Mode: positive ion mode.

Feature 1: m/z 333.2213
strong (>30%): 333.221 [precursor]
medium (5-30%): 315.209 195.117 [C15H15+] 225.127 [C16H17O+] 197.132 [C15H17+] 209.132 [C16H17+] 251.143 [C18H19O+] 305.225 291.174 [C21H23O+] 273.164 [C21H21+] 119.085 [C9H11+] 95.085 [C7H11+]
weak (<5%): 93.070 [C7H9+] 207.117 [C16H15+]
-> Best ion formula, uncertain: C24H29O+. Estimated probability 0.80. RT 263 s.

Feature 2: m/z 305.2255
strong (>30%): 305.225 [precursor] 195.116 [C15H15+]
medium (5-30%): 209.132 [C16H17+] 95.085 [C7H11+] 81.070 [C6H9+] 159.117 [C12H15+] 180.101 223.148 [C17H19+] 93.070 [C7H9+] 287.166 197.133 [C15H17+] 107.085 [C8H11+] 183.117 [C14H15+]
weak (<5%): 109.101 [C8H13+]
-> Best ion formula, uncertain: C23H29+. This ion alone may not settle the call. Estimated probability 0.89. RT 264 s.

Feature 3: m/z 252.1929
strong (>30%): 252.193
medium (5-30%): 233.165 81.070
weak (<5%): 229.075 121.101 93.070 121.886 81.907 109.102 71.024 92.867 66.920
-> The ion is C13H27NNaO2+. This ion alone may not settle the call. RT 267 s.

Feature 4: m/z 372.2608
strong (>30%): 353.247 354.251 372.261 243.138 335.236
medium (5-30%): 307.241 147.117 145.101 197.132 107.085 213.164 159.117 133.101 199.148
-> The ion is C24H35O3+. What was isolated is the M+1 isotope of that ion. Estimated probability 0.98. RT 279 s.

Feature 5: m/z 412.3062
strong (>30%): 118.086 [C5H12NO2+]
medium (5-30%): 353.248 371.257 335.237 412.310 [precursor] 95.085 [C7H11+] 107.086 [C8H11+] 159.117 [C12H15+]
weak (<5%): 81.070 [C6H9+] 253.195 121.101 135.117 145.102 119.086
-> Best ion formula, uncertain: C23H42NO5+. This scan alone may not settle the call. Estimated probability 0.66. RT 281 s.

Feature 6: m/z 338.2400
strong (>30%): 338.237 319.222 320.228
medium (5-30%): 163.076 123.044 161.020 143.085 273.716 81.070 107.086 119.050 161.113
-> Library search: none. Formula: undetermined. Small ions: 123.044 C7H7O2+, 107.086 C8H11+, 81.070 C6H9+. RT 291 s.

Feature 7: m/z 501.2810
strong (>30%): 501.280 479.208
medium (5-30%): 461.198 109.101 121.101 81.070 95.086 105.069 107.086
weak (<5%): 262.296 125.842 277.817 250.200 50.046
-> The ion is C27H42NaO7+. This ion alone may not settle the call. RT 294 s.

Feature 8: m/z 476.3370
strong (>30%): 476.337 [precursor] 458.328 440.314 [C28H42NO3+]
medium (5-30%): 166.122 [C10H16NO+] 95.085 [C7H11+] 124.076 [C7H10NO+] 459.327 423.291 107.086 [C8H11+] 70.065 [C4H8N+] 473.149 418.380 121.102 [C9H13+] 133.101 [C10H13+]
-> C28H46NO5+; most likely C28H45NO5 as [M+H]+. No structure assigned. Estimated probability 0.73. RT 301 s.

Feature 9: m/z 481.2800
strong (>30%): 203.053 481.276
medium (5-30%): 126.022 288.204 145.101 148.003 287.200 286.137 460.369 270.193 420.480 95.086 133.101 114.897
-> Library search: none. Formula: undetermined. Small ions: 145.101 C11H13+, 133.101 C10H13+. RT 314 s.

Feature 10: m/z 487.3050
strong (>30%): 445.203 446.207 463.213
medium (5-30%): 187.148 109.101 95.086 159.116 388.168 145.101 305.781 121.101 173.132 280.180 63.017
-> The ion is C29H43O6+. This scan alone may not settle the call. Some main peaks are unassigned, so the spectrum may be mixed. RT 324 s.

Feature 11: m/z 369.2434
strong (>30%): 369.243 [precursor] 351.232 [C24H31O2+] 228.047
medium (5-30%): 243.138 [C16H19O2+] 209.133 [C16H17+] 333.222 [C24H29O+] 95.086 [C7H11+] 323.237 [C23H31O+] 227.144 147.117 [C11H15+] 217.158 [C15H21O+] 107.086 [C8H11+] 55.055 [C4H7+] 199.147 [C15H19+]
-> Best ion formula, uncertain: C24H33O3+. Possibly formed in the source. Estimated probability 0.83. RT 327 s.

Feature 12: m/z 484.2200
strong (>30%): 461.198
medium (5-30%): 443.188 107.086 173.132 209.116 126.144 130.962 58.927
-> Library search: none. Formula: undetermined. Small ions: 173.132 C13H17+, 107.086 C8H11+. RT 332 s.

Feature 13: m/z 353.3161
strong (>30%): 353.316 [precursor] 335.166 128.107 [C7H14NO+] 171.149 [C9H19N2O+]
medium (5-30%): 333.150 83.086 [C6H11+] 95.086 [C7H11+] 253.228 [C15H29N2O+]
weak (<5%): 335.305 [C21H39N2O+] 237.058 81.070 [C6H9+] 109.101 [C8H13+] 331.135 55.055 [C4H7+]
-> The ion is C21H41N2O2+. Estimated probability 0.98. RT 387 s.

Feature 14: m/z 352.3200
strong (>30%): 95.085 [C7H11+] 81.070 [C6H9+] 109.101 [C8H13+] 67.055 [C5H7+] 335.293 [C22H39O2+] 123.116 [C9H15+] 57.070 [C4H9+]
medium (5-30%): 127.112 [C8H15O+] 69.070 [C5H9+] 83.086 [C6H11+] 121.101 [C9H13+] 97.101 [C7H13+] 55.055 [C4H7+] 85.102 [C6H13+]
-> C22H42NO2+; most likely C22H38O2 as [M+NH4]+. No structure assigned. Likely class: Fatty Acyls. Estimated probability 0.90. RT 450 s.

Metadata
Organism or sample type: Mus musculus
Acquired on: Q Exactive
Study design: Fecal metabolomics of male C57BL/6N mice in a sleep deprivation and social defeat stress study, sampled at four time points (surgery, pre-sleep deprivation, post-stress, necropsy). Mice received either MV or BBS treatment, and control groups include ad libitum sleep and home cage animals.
Strain: C57BL/6N
Sleep: sleep deprivation
Method: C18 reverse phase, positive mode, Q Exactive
Latitude and longitude as deposited: 42.06 N, 87.67 W
Material: stool
Time: pre sleep deprivation
Treatment: BBS (control)
Extract: methanol-water (1:1)
Dataset: ONR Primary - Stool
Tags: sleep, GNPS, ONR, Stool, Metabolomics
MassIVE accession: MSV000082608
